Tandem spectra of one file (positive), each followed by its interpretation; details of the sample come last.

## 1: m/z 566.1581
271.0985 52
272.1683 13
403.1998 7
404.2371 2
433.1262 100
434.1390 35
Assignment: Tentative composition C26H29O14+. The selected precursor is its M+1 isotope peak. Elutes at 2710 s. Collision energy 35.

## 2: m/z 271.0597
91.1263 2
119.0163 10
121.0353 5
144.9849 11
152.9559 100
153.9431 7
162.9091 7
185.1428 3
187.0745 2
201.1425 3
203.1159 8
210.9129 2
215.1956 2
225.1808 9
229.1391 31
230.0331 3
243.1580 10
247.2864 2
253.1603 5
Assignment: Tentative composition C15H11O5+. This scan alone may not settle the call. Much of the strong signal is not assigned to this ion. Elutes at 2721 s. Collision energy 35.

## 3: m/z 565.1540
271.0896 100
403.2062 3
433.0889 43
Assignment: Tentative composition C26H29O14+. This scan alone may not settle the call. Much of the strong signal is not assigned to this ion. Elutes at 2733 s. Collision energy 35.

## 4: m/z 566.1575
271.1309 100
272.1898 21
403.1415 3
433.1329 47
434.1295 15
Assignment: Tentative composition C26H29O14+. The selected precursor is its M+1 isotope peak. Elutes at 2741 s. Collision energy 35.

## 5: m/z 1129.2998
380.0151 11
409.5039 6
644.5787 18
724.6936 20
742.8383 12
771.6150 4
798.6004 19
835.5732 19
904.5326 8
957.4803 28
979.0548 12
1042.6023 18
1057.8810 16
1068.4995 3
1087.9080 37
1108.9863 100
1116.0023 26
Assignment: Tentative composition C52H57O28+. This ion alone may not settle the call. Much of the strong signal is not assigned to this ion. Elutes at 2753 s. Collision energy 35.

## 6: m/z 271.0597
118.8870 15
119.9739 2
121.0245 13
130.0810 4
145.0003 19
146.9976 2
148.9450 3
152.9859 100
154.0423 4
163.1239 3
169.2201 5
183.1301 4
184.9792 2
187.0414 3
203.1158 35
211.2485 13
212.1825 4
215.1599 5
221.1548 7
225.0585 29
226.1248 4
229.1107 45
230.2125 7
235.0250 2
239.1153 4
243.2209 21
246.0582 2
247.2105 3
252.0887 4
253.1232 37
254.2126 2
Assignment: Tentative composition C15H11O5+. May be an in-source fragment. Much of the strong signal is not assigned to this ion. Elutes at 2754 s. Collision energy 35.

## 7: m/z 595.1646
301.1296 100 C14H21O7+
302.1343 12
433.2028 3
463.1557 37
464.2011 5
Assignment: Tentative composition C27H31O15+. This scan alone may not settle the call. Estimated probability 0.88. Elutes at 2760 s. Collision energy 35.

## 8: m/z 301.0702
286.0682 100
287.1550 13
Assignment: The ion is C16H13O6+. This scan alone may not settle the call. Much of the strong signal is not assigned to this ion. Elutes at 2765 s. Collision energy 35.

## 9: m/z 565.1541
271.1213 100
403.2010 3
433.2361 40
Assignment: Tentative composition C26H29O14+. This scan alone may not settle the call. Much of the strong signal is not assigned to this ion. Elutes at 2768 s. Collision energy 35.

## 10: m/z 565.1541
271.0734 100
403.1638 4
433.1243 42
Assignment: Tentative composition C26H29O14+. This scan alone may not settle the call. Elutes at 2770 s. Collision energy 35.

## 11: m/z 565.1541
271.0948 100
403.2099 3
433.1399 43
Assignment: Tentative composition C26H29O14+. This scan alone may not settle the call. Elutes at 2772 s. Collision energy 35.

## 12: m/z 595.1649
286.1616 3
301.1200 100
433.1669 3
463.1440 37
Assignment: Tentative composition C27H31O15+. This scan alone may not settle the call. Elutes at 2794 s. Collision energy 35.

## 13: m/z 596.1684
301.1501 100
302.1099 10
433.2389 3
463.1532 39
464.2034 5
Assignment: Tentative composition C27H31O15+. The selected precursor is its M+1 isotope peak. Elutes at 2794 s. Collision energy 35.

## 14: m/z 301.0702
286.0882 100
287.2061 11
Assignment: Tentative composition C16H13O6+. This scan alone may not settle the call. Much of the strong signal is not assigned to this ion. Elutes at 2801 s. Collision energy 35.

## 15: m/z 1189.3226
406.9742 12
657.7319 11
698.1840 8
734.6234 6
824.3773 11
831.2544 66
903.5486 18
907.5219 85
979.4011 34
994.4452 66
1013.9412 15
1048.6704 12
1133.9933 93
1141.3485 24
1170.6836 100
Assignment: Tentative composition C54H61O30+. This scan alone may not settle the call. Much of the strong signal is not assigned to this ion. Elutes at 2802 s. Collision energy 35.

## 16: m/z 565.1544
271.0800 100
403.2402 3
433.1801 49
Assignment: The ion is C26H29O14+. Elutes at 2804 s. Collision energy 35.

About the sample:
Listed for the study as a whole: Petroselinum crispum, blank sample
Mass spectrometer: LTQ-FT (Thermo Fisher Scientific)
This injection: treatment: cultivation shelf grown; organism: Petroselinum crispum; cultivar: Paramount
Study: LC-MS analysis of parsley
